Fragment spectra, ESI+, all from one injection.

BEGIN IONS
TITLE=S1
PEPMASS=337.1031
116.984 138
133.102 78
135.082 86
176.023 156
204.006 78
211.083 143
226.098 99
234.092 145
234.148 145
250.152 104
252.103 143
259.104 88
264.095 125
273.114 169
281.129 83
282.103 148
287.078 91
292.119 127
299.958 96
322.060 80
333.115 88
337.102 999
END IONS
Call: Composition C18H18NaO5+; not identified further. Another ion of the same compound would help confirm this. Observed at 299 s.

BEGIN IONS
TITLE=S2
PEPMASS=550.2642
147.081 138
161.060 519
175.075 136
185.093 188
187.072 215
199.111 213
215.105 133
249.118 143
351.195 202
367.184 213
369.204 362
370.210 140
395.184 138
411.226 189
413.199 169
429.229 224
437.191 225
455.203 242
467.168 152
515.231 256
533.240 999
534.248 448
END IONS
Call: Tentative formulas, best first: C32H37N3NaO4+ (96% of fragment height). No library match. Observed at 300 s.

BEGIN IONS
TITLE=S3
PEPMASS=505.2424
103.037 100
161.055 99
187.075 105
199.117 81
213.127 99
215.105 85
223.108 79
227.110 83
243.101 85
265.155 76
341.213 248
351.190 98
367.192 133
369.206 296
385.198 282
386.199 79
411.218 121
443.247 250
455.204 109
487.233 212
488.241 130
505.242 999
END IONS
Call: Tentative composition C27H37O9+. Confidence 0.72. Observed at 302 s.
Peaks: 103.037 C4H7O3+ | 187.075 C12H11O2+ | 213.127 C15H17O+ | 215.105 C14H15O2+ | 227.110 C8H19O7+ | 243.101 C15H15O3+ | 265.155 C19H21O+ | 351.190 C23H27O3+ | 367.192 C16H31O9+ | 369.206 C23H29O4+ | 385.198 C23H29O5+ | 411.218 C25H31O5+ (C2H6O4 lost) | 455.204 C26H31O7+ (CH6O2 lost) | 487.233 C27H35O8+ (H2O lost) | 505.242 C27H37O9+ precursor

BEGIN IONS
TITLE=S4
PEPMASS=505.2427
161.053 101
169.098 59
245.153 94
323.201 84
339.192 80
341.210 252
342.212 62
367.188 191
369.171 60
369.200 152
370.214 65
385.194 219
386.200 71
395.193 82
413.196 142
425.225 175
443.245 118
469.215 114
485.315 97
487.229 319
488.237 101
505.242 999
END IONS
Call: Tentative composition C27H37O9+. This scan alone may not settle the call. Confidence 0.82. Observed at 303 s.
Peaks: 245.153 C16H21O2+ | 323.201 C22H27O2+ | 339.192 C22H27O3+ | 341.210 C22H29O3+ | 367.188 C23H27O4+ | 413.196 C24H29O6+ (C3H8O3 lost) | 487.229 C27H35O8+ (H2O lost) | 505.242 C27H37O9+ precursor

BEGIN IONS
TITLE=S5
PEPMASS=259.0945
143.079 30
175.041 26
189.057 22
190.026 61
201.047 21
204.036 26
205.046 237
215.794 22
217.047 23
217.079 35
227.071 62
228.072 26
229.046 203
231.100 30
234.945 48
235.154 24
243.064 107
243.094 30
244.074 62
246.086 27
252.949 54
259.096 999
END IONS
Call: Composition C15H15O4+; not identified further. This scan alone may not settle the call. Observed at 304 s.

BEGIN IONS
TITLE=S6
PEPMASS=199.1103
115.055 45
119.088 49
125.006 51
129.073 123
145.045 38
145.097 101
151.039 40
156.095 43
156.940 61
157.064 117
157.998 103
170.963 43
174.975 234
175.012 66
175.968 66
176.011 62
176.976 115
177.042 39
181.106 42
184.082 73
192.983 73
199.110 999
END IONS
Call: Composition C14H15O+; not identified further. This scan alone may not settle the call. Observed at 306 s.

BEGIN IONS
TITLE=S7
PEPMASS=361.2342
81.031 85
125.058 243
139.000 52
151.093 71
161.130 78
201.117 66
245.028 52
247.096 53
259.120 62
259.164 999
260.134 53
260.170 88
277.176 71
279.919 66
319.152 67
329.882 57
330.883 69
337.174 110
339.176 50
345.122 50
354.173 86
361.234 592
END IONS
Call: Tentative composition C20H34NaO4+. Confidence 0.69. Observed at 306 s.
Peaks: 81.031 C3H6NaO+ | 125.058 C7H9O2+ | 139.000 C4H4NaO4+ | 259.164 C15H24NaO2+ | 361.234 C20H34NaO4+ precursor

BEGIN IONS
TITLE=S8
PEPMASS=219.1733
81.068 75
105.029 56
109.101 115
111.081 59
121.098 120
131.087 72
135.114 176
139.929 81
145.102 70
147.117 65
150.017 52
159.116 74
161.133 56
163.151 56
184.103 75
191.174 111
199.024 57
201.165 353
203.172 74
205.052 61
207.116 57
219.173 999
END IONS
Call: Composition C15H23O+; not identified further. Observed at 306 s.

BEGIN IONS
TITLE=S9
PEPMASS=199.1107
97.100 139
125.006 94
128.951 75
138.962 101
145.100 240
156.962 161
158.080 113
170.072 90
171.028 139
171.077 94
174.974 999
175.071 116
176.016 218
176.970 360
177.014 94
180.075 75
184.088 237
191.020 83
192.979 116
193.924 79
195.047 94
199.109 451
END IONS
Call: Tentative composition C14H15O+. This scan alone may not settle the call. Some main peaks are unassigned, so the spectrum may be mixed. Observed at 307 s.

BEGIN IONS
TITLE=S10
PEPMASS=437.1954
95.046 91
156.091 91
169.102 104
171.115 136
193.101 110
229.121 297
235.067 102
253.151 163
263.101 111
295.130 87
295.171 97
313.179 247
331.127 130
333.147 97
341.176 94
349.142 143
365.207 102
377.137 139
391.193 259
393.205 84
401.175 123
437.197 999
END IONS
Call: Losses from the precursor: 2 H2O to 401.175, CO2 to 393.205. No confident formula. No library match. Observed at 308 s.

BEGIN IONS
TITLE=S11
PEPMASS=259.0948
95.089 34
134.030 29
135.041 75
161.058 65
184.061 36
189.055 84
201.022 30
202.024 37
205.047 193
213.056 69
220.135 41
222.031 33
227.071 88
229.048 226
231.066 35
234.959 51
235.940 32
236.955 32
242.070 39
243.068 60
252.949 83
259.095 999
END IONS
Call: Composition C15H15O4+; not identified further. This scan alone may not settle the call. Observed at 308 s.

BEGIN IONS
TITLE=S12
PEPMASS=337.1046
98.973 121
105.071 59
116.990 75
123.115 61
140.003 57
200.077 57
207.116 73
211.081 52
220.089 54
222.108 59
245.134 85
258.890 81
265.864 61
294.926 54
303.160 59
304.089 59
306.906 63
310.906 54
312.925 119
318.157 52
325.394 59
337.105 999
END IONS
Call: Tentative composition C18H18NaO5+. Another ion of the same compound would help confirm this. Observed at 308 s.

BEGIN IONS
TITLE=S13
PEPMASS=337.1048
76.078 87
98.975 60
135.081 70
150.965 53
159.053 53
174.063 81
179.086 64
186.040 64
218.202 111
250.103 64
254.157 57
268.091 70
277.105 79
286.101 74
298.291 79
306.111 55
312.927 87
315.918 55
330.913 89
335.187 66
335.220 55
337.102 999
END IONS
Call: Tentative composition C18H18NaO5+. Another ion of the same compound would help confirm this. Observed at 310 s.

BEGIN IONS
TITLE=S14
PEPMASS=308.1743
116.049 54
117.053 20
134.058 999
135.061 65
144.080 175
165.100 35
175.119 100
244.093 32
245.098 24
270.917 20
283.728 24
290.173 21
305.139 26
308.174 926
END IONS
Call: Ion C19H22N3O+, likely [M+H]+ of C19H21N3O; structure open. This scan alone may not settle the call. Confidence 0.77. Observed at 311 s.
Structure candidates for C19H21N3O [M+H]+, most likely first: Evodiamide, CNc1ccccc1C(=O)N(C)CCc1c[nH]c2ccccc12 0.11 | none of these 0.89
Peaks: 116.049 C8H6N+ | 134.058 C8H8NO+ | 144.080 C10H10N+ | 308.174 C19H22N3O+ precursor

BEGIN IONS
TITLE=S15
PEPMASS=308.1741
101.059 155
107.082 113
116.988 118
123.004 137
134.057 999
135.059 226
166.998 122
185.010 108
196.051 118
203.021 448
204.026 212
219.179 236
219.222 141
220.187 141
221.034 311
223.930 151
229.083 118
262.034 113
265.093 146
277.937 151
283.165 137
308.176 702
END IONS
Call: Composition C19H22N3O+; not identified further. This scan alone may not settle the call. Some main peaks are unassigned, so the spectrum may be mixed. Observed at 314 s.

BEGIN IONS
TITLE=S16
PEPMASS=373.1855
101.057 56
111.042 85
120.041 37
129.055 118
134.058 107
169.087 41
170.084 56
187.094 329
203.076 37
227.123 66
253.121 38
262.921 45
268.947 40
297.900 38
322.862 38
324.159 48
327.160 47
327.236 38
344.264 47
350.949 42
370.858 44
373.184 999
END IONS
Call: Composition C18H29O8+; not identified further. This scan alone may not settle the call. Observed at 315 s.

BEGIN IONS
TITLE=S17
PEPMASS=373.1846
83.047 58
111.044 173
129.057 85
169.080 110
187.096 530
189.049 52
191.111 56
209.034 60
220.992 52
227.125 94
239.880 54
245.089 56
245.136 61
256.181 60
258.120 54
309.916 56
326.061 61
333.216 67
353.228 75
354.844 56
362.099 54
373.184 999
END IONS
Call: Composition C18H29O8+; not identified further. This scan alone may not settle the call. Observed at 316 s.

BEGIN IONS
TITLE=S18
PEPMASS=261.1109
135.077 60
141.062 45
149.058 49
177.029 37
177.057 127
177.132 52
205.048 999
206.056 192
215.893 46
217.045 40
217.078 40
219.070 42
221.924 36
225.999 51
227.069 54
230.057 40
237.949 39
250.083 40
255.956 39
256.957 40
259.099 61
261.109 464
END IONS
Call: Ion C15H17O4+, likely [M+H]+ of C15H16O4; structure open. This scan alone may not settle the call. Confidence 0.74. Observed at 319 s.
Peaks: 149.058 C9H9O2+ | 205.048 C11H9O4+ (C4H8 lost) | 227.069 C14H11O3+ (CH6O lost) | 261.109 C15H17O4+ precursor

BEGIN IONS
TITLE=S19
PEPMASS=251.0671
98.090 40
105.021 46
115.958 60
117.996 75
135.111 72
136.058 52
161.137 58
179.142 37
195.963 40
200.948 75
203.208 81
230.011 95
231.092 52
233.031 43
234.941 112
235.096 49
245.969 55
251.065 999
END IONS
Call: Tentative composition C14H12NaO3+. This scan alone may not settle the call. Observed at 320 s.

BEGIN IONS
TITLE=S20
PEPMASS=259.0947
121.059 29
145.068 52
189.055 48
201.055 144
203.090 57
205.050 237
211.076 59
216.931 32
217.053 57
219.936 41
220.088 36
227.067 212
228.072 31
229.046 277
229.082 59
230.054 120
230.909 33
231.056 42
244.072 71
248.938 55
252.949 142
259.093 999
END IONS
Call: Composition C15H15O4+; not identified further. This scan alone may not settle the call. Observed at 320 s.

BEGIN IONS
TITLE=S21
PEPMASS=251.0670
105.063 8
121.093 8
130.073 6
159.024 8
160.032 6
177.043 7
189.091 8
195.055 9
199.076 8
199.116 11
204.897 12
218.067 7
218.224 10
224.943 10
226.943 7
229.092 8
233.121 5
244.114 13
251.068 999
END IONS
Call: Tentative composition C14H12NaO3+. This scan alone may not settle the call. Observed at 321 s.

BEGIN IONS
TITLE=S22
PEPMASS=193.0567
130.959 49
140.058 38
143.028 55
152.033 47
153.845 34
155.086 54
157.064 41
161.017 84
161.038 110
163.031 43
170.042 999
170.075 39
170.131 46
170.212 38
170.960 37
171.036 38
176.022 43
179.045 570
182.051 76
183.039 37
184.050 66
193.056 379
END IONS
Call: Likely calcium adduct ion: CaC6H17O2S+. Confidence 0.65. Observed at 321 s.

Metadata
Organism or sample type: Citrus sinensis
Mass spectrometer: maXis 4G
Preparation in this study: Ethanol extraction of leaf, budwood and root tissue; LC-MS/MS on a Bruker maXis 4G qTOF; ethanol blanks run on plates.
Sample metadata: extract: ethanol; strain: Valencia scion; setting: orchard grove; disease rating: 3; material: Budwood; genotype: rootstock Swingle
Title: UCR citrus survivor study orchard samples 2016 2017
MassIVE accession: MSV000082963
